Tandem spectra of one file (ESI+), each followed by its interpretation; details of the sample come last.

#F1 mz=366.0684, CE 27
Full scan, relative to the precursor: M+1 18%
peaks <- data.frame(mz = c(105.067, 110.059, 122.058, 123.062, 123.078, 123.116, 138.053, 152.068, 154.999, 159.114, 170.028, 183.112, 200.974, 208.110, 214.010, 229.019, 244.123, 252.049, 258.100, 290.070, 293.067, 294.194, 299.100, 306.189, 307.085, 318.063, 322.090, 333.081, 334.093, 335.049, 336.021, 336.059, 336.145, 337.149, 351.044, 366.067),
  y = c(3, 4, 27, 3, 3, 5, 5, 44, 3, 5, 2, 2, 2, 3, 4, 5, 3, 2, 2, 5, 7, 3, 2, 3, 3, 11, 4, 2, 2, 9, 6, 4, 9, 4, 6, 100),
  annotation = c(NA, "C6H8NO+", "C7H8NO+", NA, "C8H11O+", NA, "C7H8NO2+", "C8H10NO2+", NA, NA, NA, NA, NA, "C15H14N+", NA, NA, NA, NA, "C14H13FN3O+", "C14H10F2N3O2+", NA, NA, NA, NA, "C15H13F2N2O3+", NA, NA, NA, NA, "C15H11F2N3O2S+•", "C14H8F2N3O3S+", "C15H12F2N3O2S+", NA, NA, "C15H11F2N3O3S+•", "C16H14F2N3O3S+ precursor"))
ID: Composition C16H14F2N3O3S+; not identified further. A better scan would help confirm this. Retention 7.6 min.
Chance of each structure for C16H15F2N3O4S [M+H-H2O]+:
Pantoprazole, COc1ccnc(CS(=O)c2nc3cc(OC(F)F)ccc3[nH]2)c1OC 30%
something else 70%

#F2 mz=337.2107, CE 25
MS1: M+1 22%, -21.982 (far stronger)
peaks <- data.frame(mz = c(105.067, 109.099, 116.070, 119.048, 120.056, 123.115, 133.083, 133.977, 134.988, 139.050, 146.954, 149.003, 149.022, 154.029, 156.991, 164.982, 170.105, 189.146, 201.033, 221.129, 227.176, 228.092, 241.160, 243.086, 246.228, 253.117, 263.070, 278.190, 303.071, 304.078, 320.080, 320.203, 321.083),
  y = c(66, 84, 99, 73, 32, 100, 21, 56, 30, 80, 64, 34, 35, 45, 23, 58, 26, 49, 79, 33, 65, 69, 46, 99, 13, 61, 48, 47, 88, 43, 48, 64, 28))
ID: Composition C21H30NaO2+; not identified further. Another ion of the same compound would help confirm this. Some main peaks are unassigned, so the spectrum may be mixed. Retention 7.5 min.

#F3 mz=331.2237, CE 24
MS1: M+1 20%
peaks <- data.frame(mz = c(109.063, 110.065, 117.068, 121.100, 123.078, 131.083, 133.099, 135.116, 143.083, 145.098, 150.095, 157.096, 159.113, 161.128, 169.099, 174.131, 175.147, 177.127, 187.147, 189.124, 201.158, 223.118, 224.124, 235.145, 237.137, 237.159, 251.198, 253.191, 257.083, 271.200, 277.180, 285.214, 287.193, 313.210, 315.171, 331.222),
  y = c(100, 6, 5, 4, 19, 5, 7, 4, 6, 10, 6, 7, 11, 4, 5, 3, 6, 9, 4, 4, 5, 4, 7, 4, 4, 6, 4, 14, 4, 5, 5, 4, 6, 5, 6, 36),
  annotation = c("C7H9O+", NA, "C9H9+", NA, "C8H11O+", NA, "C10H13+", "C10H15+", NA, NA, NA, NA, NA, NA, "C13H13+", NA, NA, NA, NA, NA, NA, NA, NA, "C18H19+", NA, NA, NA, "C19H25+", NA, NA, NA, NA, NA, NA, NA, "C21H31O3+ precursor"))
ID: [M+H]+ of C21H30O3; best candidate, uncertain: hydroxyprogesterone, CC(=O)C1(O)CCC2C3CCC4=CC(=O)CCC4(C)C3CCC21C. A better scan would help confirm this. Retention 7.5 min.
Chance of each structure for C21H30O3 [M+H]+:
hydroxyprogesterone, CC(=O)C1(O)CCC2C3CCC4=CC(=O)CCC4(C)C3CCC21C 53%
16alpha-hydroxyprogesterone, CC(=O)C1C(O)CC2C3CCC4=CC(=O)CCC4(C)C3CCC21C 10%
CC(=O)C1CCC2(O)C3CCC4=CC(=O)CCC4(C)C3CCC12C 5%
CC(=O)C1(O)CC(C)C2C3CCC4=CC(=O)CCC4C3CCC21C 4%
15beta-Hydroxyprogesterone, CC(=O)C1CC(O)C2C3CCC4=CC(=O)CCC4(C)C3CCC12C 3%
something else 25%

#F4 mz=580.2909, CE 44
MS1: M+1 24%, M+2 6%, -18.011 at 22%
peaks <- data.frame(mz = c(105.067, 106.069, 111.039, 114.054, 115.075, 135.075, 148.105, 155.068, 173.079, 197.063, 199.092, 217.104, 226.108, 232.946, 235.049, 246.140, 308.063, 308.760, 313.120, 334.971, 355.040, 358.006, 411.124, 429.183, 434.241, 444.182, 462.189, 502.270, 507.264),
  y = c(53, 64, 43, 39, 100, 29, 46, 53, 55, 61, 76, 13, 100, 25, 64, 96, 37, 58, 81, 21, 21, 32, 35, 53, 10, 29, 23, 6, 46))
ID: Best ion formula, uncertain: C32H44NaO8+. The selected precursor is its M+1 isotope peak. Retention 7.5 min.

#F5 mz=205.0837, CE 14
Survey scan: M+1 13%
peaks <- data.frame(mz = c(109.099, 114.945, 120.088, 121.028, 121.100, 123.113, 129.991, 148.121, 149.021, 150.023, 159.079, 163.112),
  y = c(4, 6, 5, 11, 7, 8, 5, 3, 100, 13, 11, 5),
  annotation = c(NA, NA, NA, NA, "C9H13+", NA, NA, NA, "C8H5O3+ (*C(=O)c1ccccc1C(=O)O)", NA, "C11H11O+", NA))
ID: Likely Monobutyl phthalate, CCCCOC(=O)c1ccccc1C(=O)O (C12H14O4, [M+H-H2O]+). A better scan would help confirm this. Retention 7.5 min.
Chance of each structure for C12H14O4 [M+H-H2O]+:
Monobutyl phthalate, CCCCOC(=O)c1ccccc1C(=O)O 76%
something else 24%

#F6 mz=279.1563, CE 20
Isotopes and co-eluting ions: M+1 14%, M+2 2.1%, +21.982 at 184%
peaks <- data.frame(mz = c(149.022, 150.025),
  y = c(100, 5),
  annotation = c("C8H5O3+", NA))
ID: Tentatively Dibutyl phthalate, CCCCOC(=O)c1ccccc1C(=O)OCCCC or a related isomer (C16H22O4, [M+H]+). Class: Benzene and substituted derivatives. Retention 7.5 min.
Chance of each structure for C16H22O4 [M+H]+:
Dibutyl phthalate, CCCCOC(=O)c1ccccc1C(=O)OCCCC 52%
Diisobutyl phthalate, CC(C)COC(=O)c1ccccc1C(=O)OCC(C)C 15%
MEHP, CCCCC(CC)COC(=O)c1ccccc1C(=O)O 3%
something else 30%

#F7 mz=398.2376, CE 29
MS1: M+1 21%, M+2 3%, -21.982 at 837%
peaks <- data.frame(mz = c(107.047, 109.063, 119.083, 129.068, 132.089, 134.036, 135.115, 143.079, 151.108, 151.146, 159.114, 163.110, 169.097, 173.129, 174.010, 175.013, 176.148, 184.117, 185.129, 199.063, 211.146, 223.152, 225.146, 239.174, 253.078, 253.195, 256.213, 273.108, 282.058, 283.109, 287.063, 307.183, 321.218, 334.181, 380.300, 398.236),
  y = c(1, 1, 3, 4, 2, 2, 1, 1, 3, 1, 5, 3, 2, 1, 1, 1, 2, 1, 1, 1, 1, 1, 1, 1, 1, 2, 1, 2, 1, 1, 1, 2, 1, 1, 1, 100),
  annotation = c("C5H5N3+•", "C7H9O+", NA, "C10H9+", NA, NA, "C10H15+", "C6H11N2O2+", "C8H16NaO+", "C11H19+", NA, "C11H15O+", NA, NA, NA, NA, NA, NA, NA, NA, "C16H19+", NA, "C13H21O3+", NA, NA, NA, NA, NA, NA, NA, NA, NA, "C21H27N3+•", NA, NA, "C21H33N3NaO3+ precursor"))
ID: Best ion formula, uncertain: C21H33N3NaO3+. Another ion of the same compound would help confirm this. Retention 7.5 min.

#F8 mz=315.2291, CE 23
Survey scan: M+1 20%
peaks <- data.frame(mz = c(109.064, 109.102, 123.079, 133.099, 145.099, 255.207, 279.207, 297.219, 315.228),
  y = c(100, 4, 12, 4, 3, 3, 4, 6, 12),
  annotation = c("C7H9O+", NA, "C8H11O+", NA, NA, NA, "C21H27+", "C21H29O+", "C21H31O2+ precursor"))
ID: [M+H]+ of C21H30O2; best candidate, uncertain: progesterone, CC(=O)C1CCC2C3CCC4=CC(=O)CCC4(C)C3CCC12C. Class: Steroids and steroid derivatives. Retention 7.5 min.
Chance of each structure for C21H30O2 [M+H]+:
progesterone, CC(=O)C1CCC2C3CCC4=CC(=O)CCC4(C)C3CCC12C 58%
C=C1CCC(O)CC1=CC=C1CCCC2(C)C(C(C)=O)CCC12 8%
CC(=O)C1CCC2C1CCC1(C)C2CCC2=CC(=O)CCC21C 7%
CC(C)C12CCC3C(CCC4=CC(=O)CCC43C)C1CCC2=O 4%
something else 23%

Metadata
Organism or sample type: Homo sapiens
Acquired on: Agilent 6550 QTOF
Sample: material: follicular fluid; method: RPLC positive mode; sample source: Follicular fluid; fertility status: Control
Project: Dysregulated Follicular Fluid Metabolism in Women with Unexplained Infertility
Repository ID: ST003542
